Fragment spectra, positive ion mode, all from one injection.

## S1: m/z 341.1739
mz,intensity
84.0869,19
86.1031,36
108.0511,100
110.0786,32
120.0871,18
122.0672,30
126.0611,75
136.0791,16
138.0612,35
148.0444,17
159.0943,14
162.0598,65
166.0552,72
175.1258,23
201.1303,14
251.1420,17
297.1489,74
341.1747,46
Formula: undetermined. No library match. Observed at 3.0 min.

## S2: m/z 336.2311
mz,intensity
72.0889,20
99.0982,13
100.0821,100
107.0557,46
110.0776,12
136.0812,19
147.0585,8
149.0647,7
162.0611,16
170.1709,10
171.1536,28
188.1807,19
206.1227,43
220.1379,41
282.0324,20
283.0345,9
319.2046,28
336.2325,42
The ion is C18H30N3O3+. This scan alone may not settle the call. Much of the strong signal is not assigned to this ion. Observed at 2.8 min.

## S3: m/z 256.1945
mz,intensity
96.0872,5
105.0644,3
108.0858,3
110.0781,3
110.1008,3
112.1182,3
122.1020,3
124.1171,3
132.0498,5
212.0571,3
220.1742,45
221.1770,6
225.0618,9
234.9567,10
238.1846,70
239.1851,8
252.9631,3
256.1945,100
Ion formula probably C14H26NO3+. This scan alone may not settle the call. Observed at 3.0 min.

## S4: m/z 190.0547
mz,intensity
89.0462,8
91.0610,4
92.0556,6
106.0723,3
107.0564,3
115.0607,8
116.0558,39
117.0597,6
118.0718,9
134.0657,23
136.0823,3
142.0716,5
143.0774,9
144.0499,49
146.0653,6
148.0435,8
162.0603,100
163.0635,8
Likely metal adduct ion. Estimated probability 0.68. Observed at 2.6 min.

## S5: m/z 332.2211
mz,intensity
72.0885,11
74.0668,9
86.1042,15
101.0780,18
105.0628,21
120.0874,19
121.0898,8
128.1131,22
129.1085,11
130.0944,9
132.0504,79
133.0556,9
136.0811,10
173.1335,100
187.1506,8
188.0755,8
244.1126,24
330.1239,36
C15H30N3O5+; most likely C15H29N3O5 as [M+H]+. No structure assigned. Much of the strong signal is not assigned to this ion. Observed at 2.9 min.

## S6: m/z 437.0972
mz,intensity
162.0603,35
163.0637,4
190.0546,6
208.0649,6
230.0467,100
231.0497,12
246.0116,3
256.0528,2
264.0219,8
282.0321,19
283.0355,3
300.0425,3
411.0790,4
Ion formula probably C20H18N2NaO8+. Estimated probability 0.87. Observed at 2.7 min.
Peaks:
- 230.0467: C12H8NO4+

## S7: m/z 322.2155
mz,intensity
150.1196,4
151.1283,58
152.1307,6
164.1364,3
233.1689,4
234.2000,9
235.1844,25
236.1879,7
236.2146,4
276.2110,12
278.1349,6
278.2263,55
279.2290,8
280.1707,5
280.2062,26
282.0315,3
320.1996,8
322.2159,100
Mass differences fit C2H2O to 280.2062, CO2 to 278.2263, CH2O2 to 276.2110. Formula: undetermined. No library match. Observed at 2.8 min.

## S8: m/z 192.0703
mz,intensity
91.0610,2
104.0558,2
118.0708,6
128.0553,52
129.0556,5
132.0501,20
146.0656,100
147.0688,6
Mass differences fit CH2O2 to 146.0656, C2H4O2 to 132.0501, CH2O2 + H2O to 128.0553. Formula: undetermined. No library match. Observed at 3.0 min.

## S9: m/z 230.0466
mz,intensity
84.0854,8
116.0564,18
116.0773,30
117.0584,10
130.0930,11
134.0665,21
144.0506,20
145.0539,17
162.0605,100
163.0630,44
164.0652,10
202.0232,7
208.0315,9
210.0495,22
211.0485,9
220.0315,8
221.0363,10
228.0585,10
Ion formula probably C7H13NNaO4S+. Another ion of the same compound would help confirm this. Much of the strong signal is not assigned to this ion. Observed at 2.6 min.

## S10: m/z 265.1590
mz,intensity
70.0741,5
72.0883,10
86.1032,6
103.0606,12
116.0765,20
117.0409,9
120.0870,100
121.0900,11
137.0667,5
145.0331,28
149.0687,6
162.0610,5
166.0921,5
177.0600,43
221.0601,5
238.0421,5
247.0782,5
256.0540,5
C14H21N2O3+; most likely C14H20N2O3 as [M+H]+. No structure assigned. Much of the strong signal is not assigned to this ion. Observed at 2.8 min.

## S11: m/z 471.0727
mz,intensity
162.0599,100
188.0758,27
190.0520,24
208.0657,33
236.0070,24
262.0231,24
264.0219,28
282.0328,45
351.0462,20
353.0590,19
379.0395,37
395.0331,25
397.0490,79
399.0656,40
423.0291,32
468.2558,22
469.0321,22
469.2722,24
Likely metal adduct ion. Estimated probability 0.60. Observed at 2.7 min.

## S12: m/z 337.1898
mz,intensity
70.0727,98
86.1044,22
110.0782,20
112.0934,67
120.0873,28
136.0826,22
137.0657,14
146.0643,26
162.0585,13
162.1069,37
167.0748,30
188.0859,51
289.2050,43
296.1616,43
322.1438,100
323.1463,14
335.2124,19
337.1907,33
Ion formula probably C16H25N4O4+. This scan alone may not settle the call. Much of the strong signal is not assigned to this ion. Observed at 3.0 min.

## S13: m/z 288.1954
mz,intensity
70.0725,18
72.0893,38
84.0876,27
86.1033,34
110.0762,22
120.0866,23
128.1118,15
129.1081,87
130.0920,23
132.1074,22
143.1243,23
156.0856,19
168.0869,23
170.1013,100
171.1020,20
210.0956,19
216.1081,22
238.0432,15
Ion formula probably C13H26N3O4+. This scan alone may not settle the call. Much of the strong signal is not assigned to this ion. Observed at 3.0 min.

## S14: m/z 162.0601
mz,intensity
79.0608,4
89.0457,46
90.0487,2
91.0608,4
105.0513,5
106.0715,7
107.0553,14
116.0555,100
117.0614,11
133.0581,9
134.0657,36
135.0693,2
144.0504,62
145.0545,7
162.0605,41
Ion formula probably C6H12NO2S+. This scan alone may not settle the call. Observed at 2.7 min.

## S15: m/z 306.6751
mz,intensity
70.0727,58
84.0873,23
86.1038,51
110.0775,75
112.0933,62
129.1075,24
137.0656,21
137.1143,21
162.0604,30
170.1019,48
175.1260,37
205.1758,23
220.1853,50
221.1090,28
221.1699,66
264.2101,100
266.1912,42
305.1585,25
Formula: undetermined. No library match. Observed at 2.9 min.

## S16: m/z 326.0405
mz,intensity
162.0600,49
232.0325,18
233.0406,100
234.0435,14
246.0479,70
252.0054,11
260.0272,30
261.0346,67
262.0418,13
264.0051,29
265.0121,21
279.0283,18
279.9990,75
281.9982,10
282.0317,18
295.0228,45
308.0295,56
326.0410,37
Likely Urothion, CSc1c(C(O)CO)sc2nc3nc(N)[nH]c(=O)c3nc12 (C11H11N5O3S2, [M+H]+). Estimated probability 0.80. Observed at 2.7 min.
Peaks:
- 326.0410: C11H12N5O3S2+ precursor
- 308.0295: C11H10N5O2S2+ (loss of H2O)
- 262.0418: C10H8N5O2S+ (loss of CH4OS)
Candidates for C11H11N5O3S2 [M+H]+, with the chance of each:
- Urothion, CSc1c(C(O)CO)sc2nc3nc(N)[nH]c(=O)c3nc12 0.80
- other 0.20

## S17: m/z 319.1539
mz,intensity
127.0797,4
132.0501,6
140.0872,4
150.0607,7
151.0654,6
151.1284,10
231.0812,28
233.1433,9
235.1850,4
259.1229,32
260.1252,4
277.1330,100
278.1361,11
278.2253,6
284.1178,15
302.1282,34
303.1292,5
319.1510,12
Ion formula probably C14H19N6O3+. This scan alone may not settle the call. Estimated probability 0.73. Observed at 2.9 min.
Peaks:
- 319.1510: C14H19N6O3+ precursor
- 302.1282: C14H16N5O3+ (loss of NH3)
- 284.1178: C14H14N5O2+ (loss of H2O + NH3)
- 277.1330: C13H17N4O3+ (loss of CH2N2)
- 259.1229: C13H15N4O2+ (loss of CH4N2O)
- 233.1433: C12H17N4O+ (loss of C2H2N2O2)

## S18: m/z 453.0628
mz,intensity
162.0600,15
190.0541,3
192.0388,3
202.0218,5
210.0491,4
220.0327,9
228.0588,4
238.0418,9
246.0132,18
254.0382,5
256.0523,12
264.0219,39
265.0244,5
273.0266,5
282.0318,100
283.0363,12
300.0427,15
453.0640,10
Formula candidates: C18H17N2O10S+ (100% of fragment height). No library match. Observed at 2.7 min.

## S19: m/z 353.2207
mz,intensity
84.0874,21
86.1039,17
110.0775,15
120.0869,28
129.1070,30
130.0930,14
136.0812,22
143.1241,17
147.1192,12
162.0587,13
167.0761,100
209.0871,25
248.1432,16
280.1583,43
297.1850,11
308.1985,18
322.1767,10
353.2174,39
Mass differences fit CH5N to 322.1767, CH3NO to 308.1985. Formula: undetermined. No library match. Observed at 3.0 min.

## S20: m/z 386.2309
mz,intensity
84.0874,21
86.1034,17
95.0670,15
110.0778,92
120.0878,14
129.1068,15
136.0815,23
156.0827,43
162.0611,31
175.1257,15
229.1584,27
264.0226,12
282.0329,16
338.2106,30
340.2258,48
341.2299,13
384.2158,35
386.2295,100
Ion formula probably C18H32N3O6+. This scan alone may not settle the call. Observed at 2.8 min.

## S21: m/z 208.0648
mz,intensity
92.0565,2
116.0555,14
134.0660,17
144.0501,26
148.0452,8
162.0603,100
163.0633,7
C7H14NO4S+; most likely C7H13NO4S as [M+H]+. No structure assigned. Class: Carboxylic acids and derivatives. This scan alone may not settle the call. Estimated probability 0.87. Observed at 2.6 min.
Peaks:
- 162.0603: C6H12NO2S+ (loss of CH2O2)
- 144.0501: C6H10NOS+ (loss of CH2O2 + H2O)

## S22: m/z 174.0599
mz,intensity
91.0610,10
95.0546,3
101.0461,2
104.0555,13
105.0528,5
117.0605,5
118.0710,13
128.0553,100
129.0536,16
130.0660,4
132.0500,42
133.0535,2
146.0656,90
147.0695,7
Ion formula probably C7H12NO2S+. Another ion of the same compound would help confirm this. Observed at 3.1 min.

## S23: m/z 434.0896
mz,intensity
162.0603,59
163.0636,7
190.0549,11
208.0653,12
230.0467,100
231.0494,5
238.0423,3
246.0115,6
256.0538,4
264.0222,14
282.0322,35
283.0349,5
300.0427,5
Formula candidates: C15H20N3O10S+ (100% of fragment height). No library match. Observed at 2.7 min.

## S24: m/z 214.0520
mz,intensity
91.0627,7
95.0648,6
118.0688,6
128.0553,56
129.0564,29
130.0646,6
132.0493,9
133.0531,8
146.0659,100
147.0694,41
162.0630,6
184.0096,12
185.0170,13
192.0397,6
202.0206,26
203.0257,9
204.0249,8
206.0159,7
The ion is C7H13NNaO3S+. Another ion of the same compound would help confirm this. Much of the strong signal is not assigned to this ion. Observed at 3.1 min.

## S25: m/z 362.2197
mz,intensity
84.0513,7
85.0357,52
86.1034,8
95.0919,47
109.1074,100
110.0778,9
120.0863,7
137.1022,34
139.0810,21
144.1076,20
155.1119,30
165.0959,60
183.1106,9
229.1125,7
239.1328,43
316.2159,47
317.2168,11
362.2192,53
Ion formula probably C17H32NO7+. This scan alone may not settle the call. Much of the strong signal is not assigned to this ion. Observed at 3.0 min.

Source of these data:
Species: Mus musculus
Acquired on: impact
Study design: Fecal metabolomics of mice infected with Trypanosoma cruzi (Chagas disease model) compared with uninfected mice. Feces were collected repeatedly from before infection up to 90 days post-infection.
Latitude and longitude as deposited: 32.84 N, 117.26 W
Method: LC-MS C18 positive ESI, maXis Impact
Treatment: Trypanosoma cruzi infection (CL+Luc)
Health: Chagas disease (infected)
Infection phase: post
Material: feces
Time: day 7 post-infection
Extract: 50% methanol
Accession: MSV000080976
